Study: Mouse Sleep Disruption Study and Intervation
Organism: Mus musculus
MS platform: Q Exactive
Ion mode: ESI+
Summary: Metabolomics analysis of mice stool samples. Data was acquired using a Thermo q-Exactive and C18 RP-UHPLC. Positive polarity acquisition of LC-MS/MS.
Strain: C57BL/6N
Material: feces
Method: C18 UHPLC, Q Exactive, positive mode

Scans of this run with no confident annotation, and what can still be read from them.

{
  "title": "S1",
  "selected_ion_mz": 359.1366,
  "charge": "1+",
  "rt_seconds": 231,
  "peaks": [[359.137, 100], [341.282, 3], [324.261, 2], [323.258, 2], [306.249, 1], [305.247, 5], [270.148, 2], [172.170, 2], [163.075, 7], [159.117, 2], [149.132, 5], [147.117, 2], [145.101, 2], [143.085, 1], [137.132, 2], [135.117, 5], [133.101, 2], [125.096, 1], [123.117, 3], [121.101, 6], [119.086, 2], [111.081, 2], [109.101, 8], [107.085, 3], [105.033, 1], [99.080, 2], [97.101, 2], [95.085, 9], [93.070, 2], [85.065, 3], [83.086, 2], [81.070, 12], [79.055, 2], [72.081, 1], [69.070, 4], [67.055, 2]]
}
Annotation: [M+Na]+ of C20H20N2O3, probably COc1cc(C=CC(=O)NCCc2c[nH]c3ccccc23)ccc1O. This ion alone may not settle the call. Confidence 0.71.
Peak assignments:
359.137 = C20H20N2NaO3+ (precursor)
163.075 = C10H11O2+
159.117 = C12H15+
147.117 = C11H15+
145.101 = C11H13+
143.085 = C11H11+
135.117 = C10H15+
133.101 = C10H13+
125.096 = C8H13O+
123.117 = C9H15+
121.101 = C9H13+
119.086 = C9H11+
111.081 = C7H11O+
109.101 = C8H13+
107.085 = C8H11+
105.033 = C7H5O+
99.080 = C6H11O+
97.101 = C7H13+
95.085 = C7H11+
93.070 = C7H9+
85.065 = C5H9O+
83.086 = C6H11+
81.070 = C6H9+
79.055 = C6H7+
72.081 = C4H10N+
69.070 = C5H9+
67.055 = C5H7+

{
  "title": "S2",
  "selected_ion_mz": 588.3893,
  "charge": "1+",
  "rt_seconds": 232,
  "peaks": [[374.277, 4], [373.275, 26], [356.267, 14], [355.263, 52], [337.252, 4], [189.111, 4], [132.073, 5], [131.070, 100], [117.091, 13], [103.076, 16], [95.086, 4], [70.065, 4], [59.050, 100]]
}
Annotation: Small ions: 103.076 C5H11O2+, 59.050 C3H7O+. Formula: undetermined. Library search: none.

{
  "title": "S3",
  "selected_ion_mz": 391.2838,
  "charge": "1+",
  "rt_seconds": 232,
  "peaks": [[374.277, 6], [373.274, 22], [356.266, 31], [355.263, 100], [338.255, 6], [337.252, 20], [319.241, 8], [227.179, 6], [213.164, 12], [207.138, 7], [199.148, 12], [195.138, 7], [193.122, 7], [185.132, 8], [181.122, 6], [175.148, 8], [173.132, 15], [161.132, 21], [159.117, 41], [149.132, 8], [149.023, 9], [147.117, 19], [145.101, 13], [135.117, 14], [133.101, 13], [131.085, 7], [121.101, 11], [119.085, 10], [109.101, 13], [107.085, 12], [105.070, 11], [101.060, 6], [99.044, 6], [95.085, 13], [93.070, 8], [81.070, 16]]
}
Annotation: [M+H-H2O]+ of C24H40O5; probably cholic acid, CC(CCC(=O)O)C1CCC2C3C(O)CC4CC(O)CCC4(C)C3CC(O)C12C or a near isomer. Class: Steroids and steroid derivatives. Confidence 0.74.
Peak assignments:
373.274 = C24H37O3+ (H2O lost)
355.263 = C24H35O2+ (2 H2O lost)
337.252 = C24H33O+ (3 H2O lost)
319.241 = C24H31+ (H8O4 lost)
227.179 = C17H23+
213.164 = C16H21+
207.138 = C13H19O2+
199.148 = C15H19+
195.138 = C12H19O2+
193.122 = C12H17O2+
185.132 = C14H17+
181.122 = C11H17O2+
175.148 = C13H19+
173.132 = C13H17+
161.132 = C12H17+
159.117 = C12H15+
149.132 = C11H17+
149.023 = C8H5O3+
147.117 = C11H15+
145.101 = C11H13+
135.117 = C10H15+
133.101 = C10H13+
131.085 = C10H11+
121.101 = C9H13+
119.085 = C9H11+
109.101 = C8H13+
107.085 = C8H11+
105.070 = C8H9+
101.060 = C5H9O2+
99.044 = C5H7O2+
95.085 = C7H11+
93.070 = C7H9+
81.070 = C6H9+
Ranked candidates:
cholic acid, CC(CCC(=O)O)C1CCC2C3C(O)CC4CC(O)CCC4(C)C3CC(O)C12C as [M+H-H2O]+ (35%)
CC(CCC(=O)O)C1CCC2C3CCC4CC(O)CCC4(C)C34OC4CC12C as [M+H]+ (4%)
3beta-Hydroxy-11-oxo-5beta-cholan-24-oic Acid, CC(CCC(=O)O)C1CCC2C3CCC4CC(O)CCC4(C)C3C(=O)CC12C as [M+H]+ (4%)
CC(CCC(=O)O)C1CCC2C3C(O)CC4CC(O)CCC4(C)C3C(O)CC12C as [M+H-H2O]+ (4%)
3alpha,12alpha,15alpha-Trihydroxy-5beta-cholan-24-oic Acid, CC(CCC(=O)O)C1CC(O)C2C3CCC4CC(O)CCC4(C)C3CC(O)C12C as [M+H-H2O]+ (4%)
something else (49%)

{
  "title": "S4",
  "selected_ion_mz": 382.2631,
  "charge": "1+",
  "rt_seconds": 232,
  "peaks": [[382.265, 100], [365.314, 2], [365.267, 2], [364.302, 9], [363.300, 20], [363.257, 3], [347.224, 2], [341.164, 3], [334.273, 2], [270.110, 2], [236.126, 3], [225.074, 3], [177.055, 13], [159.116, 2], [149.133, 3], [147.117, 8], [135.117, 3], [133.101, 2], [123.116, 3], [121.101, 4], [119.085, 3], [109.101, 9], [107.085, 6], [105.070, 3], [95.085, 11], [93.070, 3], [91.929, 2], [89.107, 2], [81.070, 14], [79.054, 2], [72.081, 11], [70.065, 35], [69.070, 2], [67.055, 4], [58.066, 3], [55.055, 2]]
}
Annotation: Small ions: 159.116 C12H15+, 149.133 C11H17+, 147.117 C11H15+, 135.117 C10H15+, 133.101 C10H13+, 123.116 C9H15+, 121.101 C9H13+, 119.085 C9H11+, 109.101 C8H13+, 107.085 C8H11+, 105.070 C8H9+, 95.085 C7H11+, 93.070 C7H9+, 89.107 C4H13N2+, 81.070 C6H9+, 79.054 C6H7+, 72.081 C4H10N+, 70.065 C4H8N+, 69.070 C5H9+, 67.055 C5H7+, 58.066 C3H8N+, 55.055 C4H7+. Formula: undetermined. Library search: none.

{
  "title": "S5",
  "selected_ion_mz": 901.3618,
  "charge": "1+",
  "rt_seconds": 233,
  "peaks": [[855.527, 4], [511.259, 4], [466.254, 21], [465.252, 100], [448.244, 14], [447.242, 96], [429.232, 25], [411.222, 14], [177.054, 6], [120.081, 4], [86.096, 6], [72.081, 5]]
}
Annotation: Likely formula C48H54N4O12 ([M+Na]+, ion C48H54N4NaO12+). This ion alone may not settle the call. Confidence 0.81.
Peak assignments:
177.054 = C10H9O3+
120.081 = C8H10N+
86.096 = C5H12N+
72.081 = C4H10N+

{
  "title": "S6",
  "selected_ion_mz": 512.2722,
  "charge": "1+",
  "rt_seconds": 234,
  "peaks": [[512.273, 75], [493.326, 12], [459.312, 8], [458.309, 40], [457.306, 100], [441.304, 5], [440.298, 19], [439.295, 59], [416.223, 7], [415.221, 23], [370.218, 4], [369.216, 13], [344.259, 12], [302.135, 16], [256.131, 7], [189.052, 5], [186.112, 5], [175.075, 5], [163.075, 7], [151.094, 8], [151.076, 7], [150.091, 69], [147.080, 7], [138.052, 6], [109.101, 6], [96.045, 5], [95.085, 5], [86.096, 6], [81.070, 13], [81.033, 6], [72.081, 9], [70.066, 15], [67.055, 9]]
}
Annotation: Composition C26H39N3NaO6+; not identified further. A better scan would help confirm this.

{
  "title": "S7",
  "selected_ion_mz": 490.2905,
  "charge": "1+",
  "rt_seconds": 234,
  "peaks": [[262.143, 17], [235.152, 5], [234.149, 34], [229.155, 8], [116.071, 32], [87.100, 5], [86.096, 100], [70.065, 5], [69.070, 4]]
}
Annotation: Best ion formula, uncertain: C26H40N3O6+. Class: Carboxylic acids and derivatives. Confidence 0.86.
Peak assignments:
262.143 = C15H20NO3+
234.149 = C14H20NO2+
229.155 = C11H21N2O3+
116.071 = C5H10NO2+
86.096 = C5H12N+
70.065 = C4H8N+
69.070 = C5H9+

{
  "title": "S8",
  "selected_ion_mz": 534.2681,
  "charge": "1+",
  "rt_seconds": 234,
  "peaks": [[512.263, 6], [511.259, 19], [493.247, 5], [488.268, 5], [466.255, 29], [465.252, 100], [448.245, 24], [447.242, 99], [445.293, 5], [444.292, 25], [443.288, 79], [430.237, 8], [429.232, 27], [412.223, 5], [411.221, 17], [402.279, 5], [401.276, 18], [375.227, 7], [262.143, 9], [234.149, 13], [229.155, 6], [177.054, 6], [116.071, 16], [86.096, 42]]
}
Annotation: Small ions: 116.071 C5H10NO2+, 86.096 C5H12N+. Formula: undetermined. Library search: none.

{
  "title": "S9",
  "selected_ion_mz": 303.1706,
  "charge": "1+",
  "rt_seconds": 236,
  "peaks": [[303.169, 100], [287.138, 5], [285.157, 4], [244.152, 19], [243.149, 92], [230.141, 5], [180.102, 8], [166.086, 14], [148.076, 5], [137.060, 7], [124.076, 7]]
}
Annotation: [M+H]+ of C17H22N2O3; a weak lead is CCC1=C(C)C(=O)NC1=Cc1[nH]c(C)c(CCC(=O)O)c1C or something close to it. Class: Tetrapyrroles and derivatives. Confidence 0.51.
Peak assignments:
303.169 = C17H23N2O3+ (precursor)
287.138 = C16H19N2O3+ (CH4 lost)
243.149 = C15H19N2O+ (C2H4O2 lost)
180.102 = C10H14NO2+
166.086 = C9H12NO2+
148.076 = C9H10NO+
137.060 = C8H9O2+
124.076 = C7H10NO+
Ranked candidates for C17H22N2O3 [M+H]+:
CCC1=C(C)C(=O)NC1=Cc1[nH]c(C)c(CCC(=O)O)c1C (29%)
CCC1=C(CC)C(=Cc2[nH]cc(CCC(=O)O)c2C)NC1=O (5%)
CCC1=C(C)C(=O)NC1=Cc1cc(C)c(CCCC(=O)O)[nH]1 (4%)
something else (62%)

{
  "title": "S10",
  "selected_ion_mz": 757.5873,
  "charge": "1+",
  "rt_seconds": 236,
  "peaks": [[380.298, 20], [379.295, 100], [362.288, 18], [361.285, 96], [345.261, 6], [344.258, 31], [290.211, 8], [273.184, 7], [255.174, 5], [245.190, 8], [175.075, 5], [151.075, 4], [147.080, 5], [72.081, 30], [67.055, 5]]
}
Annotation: Best ion formula, uncertain: C44H77N4O6+. Confidence 0.70.
Peak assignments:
379.295 = C22H39N2O3+
361.285 = C22H37N2O2+
344.258 = C22H34NO2+
290.211 = C18H28NO2+
273.184 = C18H25O2+
255.174 = C18H23O+
245.190 = C17H25O+
175.075 = C11H11O2+
151.075 = C9H11O2+
147.080 = C10H11O+
72.081 = C4H10N+
67.055 = C5H7+

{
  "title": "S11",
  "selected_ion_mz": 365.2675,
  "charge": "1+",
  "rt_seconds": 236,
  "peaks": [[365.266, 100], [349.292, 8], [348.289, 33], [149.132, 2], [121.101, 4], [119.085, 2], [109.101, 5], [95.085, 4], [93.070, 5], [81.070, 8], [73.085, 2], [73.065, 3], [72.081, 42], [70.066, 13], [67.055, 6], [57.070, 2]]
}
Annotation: Small ions: 121.101 C9H13+, 119.085 C9H11+, 109.101 C8H13+, 95.085 C7H11+, 93.070 C7H9+, 81.070 C6H9+, 73.065 C4H9O+, 72.081 C4H10N+, 70.066 C4H8N+, 67.055 C5H7+. Formula: undetermined. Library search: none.

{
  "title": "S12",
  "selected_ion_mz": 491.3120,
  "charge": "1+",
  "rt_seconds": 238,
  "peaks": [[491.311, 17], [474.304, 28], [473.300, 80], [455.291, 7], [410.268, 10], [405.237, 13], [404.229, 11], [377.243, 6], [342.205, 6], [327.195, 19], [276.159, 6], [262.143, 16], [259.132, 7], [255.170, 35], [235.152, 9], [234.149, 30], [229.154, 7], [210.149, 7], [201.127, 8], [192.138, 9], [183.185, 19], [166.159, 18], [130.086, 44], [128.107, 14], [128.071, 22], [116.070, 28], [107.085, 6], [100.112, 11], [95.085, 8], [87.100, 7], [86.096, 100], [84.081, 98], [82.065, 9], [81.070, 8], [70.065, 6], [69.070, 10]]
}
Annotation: Best ion formula, uncertain: C27H43N2O6+. Confidence 0.77.
Peak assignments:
491.311 = C27H43N2O6+ (precursor)
473.300 = C27H41N2O5+ (H2O lost)
455.291 = C27H39N2O4+ (2 H2O lost)
410.268 = C26H36NO3+ (CH7NO3 lost)
405.237 = C22H33N2O5+ (C5H10O lost)
404.229 = C22H32N2O5+•
377.243 = C21H33N2O4+
342.205 = C21H28NO3+
327.195 = C21H27O3+
276.159 = C16H22NO3+
262.143 = C15H20NO3+
259.132 = C16H19O3+
255.170 = C13H23N2O3+
234.149 = C14H20NO2+
229.154 = C11H21N2O3+
210.149 = C12H20NO2+
201.127 = C14H17O+
192.138 = C12H18NO+
183.185 = C11H23N2+
166.159 = C11H20N+
130.086 = C6H12NO2+
128.107 = C7H14NO+
128.071 = C6H10NO2+
116.070 = C5H10NO2+
107.085 = C8H11+
100.112 = C6H14N+
95.085 = C7H11+
86.096 = C5H12N+
84.081 = C5H10N+
82.065 = C5H8N+
81.070 = C6H9+
70.065 = C4H8N+
69.070 = C5H9+

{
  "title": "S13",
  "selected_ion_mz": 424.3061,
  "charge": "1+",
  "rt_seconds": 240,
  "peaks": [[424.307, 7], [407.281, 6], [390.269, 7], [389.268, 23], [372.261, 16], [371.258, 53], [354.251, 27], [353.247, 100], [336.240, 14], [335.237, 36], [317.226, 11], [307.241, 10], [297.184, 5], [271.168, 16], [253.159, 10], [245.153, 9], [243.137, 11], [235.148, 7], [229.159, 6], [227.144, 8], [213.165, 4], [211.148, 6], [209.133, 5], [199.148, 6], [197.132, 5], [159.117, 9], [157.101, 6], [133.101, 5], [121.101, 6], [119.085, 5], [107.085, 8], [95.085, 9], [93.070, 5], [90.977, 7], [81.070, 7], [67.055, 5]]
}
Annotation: [M+NH4]+ of C24H38O5; best candidate, uncertain: 7-Ketodeoxycholic acid, CC(CCC(=O)O)C1CCC2C3C(=O)CC4CC(O)CCC4(C)C3CC(O)C12C. Class: Steroids and steroid derivatives. Confidence 0.65.
Peak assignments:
424.307 = C24H42NO5+ (precursor)
407.281 = C24H39O5+ (NH3 lost)
389.268 = C24H37O4+ (H2O + NH3 lost)
371.258 = C24H35O3+ (2 H2O + NH3 lost)
353.247 = C24H33O2+ (H9NO3 lost)
335.237 = C24H31O+ (H11NO4 lost)
307.241 = C23H31+
229.159 = C16H21O+
227.144 = C16H19O+
211.148 = C16H19+
209.133 = C16H17+
199.148 = C15H19+
197.132 = C15H17+
159.117 = C12H15+
157.101 = C12H13+
133.101 = C10H13+
121.101 = C9H13+
119.085 = C9H11+
107.085 = C8H11+
95.085 = C7H11+
93.070 = C7H9+
81.070 = C6H9+
67.055 = C5H7+
Ranked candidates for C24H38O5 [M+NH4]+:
7-Ketodeoxycholic acid, CC(CCC(=O)O)C1CCC2C3C(=O)CC4CC(O)CCC4(C)C3CC(O)C12C (65%)
something else (35%)

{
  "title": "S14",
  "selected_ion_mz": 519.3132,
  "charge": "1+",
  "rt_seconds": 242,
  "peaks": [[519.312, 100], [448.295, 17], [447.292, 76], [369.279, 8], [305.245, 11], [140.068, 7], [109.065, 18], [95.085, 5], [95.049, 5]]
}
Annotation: Likely formula C24H48O10 ([M+Na]+, ion C24H48NaO10+). This ion alone may not settle the call. Confidence 0.77.
Peak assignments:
519.312 = C24H48NaO10+ (precursor)
305.245 = C18H34NaO2+
109.065 = C7H9O+
95.085 = C7H11+
95.049 = C6H7O+

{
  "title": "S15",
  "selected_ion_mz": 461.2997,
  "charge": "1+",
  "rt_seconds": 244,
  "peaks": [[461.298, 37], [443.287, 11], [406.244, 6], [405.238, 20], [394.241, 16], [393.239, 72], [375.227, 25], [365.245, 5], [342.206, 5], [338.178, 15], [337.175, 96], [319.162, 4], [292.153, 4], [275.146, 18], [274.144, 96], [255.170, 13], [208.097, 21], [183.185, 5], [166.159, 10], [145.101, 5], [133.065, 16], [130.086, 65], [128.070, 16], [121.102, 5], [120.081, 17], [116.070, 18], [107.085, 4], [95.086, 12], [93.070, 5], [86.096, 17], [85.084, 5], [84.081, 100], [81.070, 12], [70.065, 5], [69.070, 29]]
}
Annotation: Likely formula C26H40N2O5 ([M+H]+, ion C26H41N2O5+). Confidence 0.88.
Peak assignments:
461.298 = C26H41N2O5+ (precursor)
405.238 = C22H33N2O5+ (C4H8 lost)
393.239 = C21H33N2O5+ (C5H8 lost)
375.227 = C21H31N2O4+ (C5H10O lost)
365.245 = C20H33N2O4+ (C6H8O lost)
342.206 = C21H28NO3+
337.175 = C17H25N2O5+
292.153 = C16H22NO4+
274.144 = C16H20NO3+
255.170 = C13H23N2O3+
208.097 = C11H14NO3+
183.185 = C11H23N2+
166.159 = C11H20N+
145.101 = C11H13+
133.065 = C9H9O+
130.086 = C6H12NO2+
128.070 = C6H10NO2+
121.102 = C9H13+
120.081 = C8H10N+
116.070 = C5H10NO2+
107.085 = C8H11+
95.086 = C7H11+
93.070 = C7H9+
86.096 = C5H12N+
84.081 = C5H10N+
81.070 = C6H9+
70.065 = C4H8N+
69.070 = C5H9+

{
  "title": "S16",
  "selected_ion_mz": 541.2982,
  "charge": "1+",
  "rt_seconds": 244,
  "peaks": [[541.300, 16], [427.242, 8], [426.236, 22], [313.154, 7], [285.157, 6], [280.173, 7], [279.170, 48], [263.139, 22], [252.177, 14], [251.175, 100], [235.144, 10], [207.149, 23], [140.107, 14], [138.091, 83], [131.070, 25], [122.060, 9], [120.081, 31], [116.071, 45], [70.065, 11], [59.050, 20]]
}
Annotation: Likely formula C29H40N4O6 ([M+H]+, ion C29H41N4O6+). Confidence 0.74.
Peak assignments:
541.300 = C29H41N4O6+ (precursor)
426.236 = C24H32N3O4+
313.154 = C18H21N2O3+
279.170 = C15H23N2O3+
263.139 = C14H19N2O3+
251.175 = C14H23N2O2+
235.144 = C13H19N2O2+
207.149 = C12H19N2O+
140.107 = C8H14NO+
138.091 = C8H12NO+
131.070 = C6H11O3+
122.060 = C7H8NO+
120.081 = C8H10N+
116.071 = C5H10NO2+
70.065 = C4H8N+
59.050 = C3H7O+
